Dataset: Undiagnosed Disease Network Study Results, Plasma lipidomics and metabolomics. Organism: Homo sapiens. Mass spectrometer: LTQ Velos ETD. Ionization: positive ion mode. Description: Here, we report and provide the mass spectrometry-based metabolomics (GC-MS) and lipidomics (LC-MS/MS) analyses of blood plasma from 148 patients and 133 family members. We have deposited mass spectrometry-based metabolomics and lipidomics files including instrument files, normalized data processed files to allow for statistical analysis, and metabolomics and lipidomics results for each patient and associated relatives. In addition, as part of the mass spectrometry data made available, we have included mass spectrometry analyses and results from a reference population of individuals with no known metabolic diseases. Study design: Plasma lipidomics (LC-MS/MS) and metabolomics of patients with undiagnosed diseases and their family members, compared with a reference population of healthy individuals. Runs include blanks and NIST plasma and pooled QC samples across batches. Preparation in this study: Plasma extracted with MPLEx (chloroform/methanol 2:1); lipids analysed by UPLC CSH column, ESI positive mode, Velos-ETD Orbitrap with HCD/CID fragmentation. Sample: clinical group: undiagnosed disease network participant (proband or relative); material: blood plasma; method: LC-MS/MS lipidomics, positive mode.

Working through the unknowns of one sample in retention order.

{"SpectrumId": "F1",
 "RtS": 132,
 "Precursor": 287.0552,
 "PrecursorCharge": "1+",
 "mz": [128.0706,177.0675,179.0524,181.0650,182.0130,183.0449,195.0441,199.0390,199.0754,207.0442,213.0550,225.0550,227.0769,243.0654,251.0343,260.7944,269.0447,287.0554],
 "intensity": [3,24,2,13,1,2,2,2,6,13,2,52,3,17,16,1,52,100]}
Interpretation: Losses from the precursor: H2O to 269.0447, 2 H2O to 251.0343, CO2 to 243.0654. Low-mass fragments fit 128.0706 C6H10NO2+. Ranked ion formulas (unconfirmed): C13H13ClN2NaO2+ (90% of fragment height). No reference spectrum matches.

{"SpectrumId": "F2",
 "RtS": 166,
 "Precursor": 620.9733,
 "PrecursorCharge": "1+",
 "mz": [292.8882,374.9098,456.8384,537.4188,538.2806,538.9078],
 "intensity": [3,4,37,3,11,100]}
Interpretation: Reads as inorganic or metal-containing ion.

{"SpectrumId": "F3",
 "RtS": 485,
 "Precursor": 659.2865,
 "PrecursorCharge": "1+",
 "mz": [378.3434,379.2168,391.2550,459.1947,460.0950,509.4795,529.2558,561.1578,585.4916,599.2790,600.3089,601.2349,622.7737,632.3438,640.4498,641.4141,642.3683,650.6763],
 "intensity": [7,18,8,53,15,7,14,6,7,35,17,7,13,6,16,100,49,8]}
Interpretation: Ion formula probably C33H50NaO8P2+. This ion alone may not settle the call.
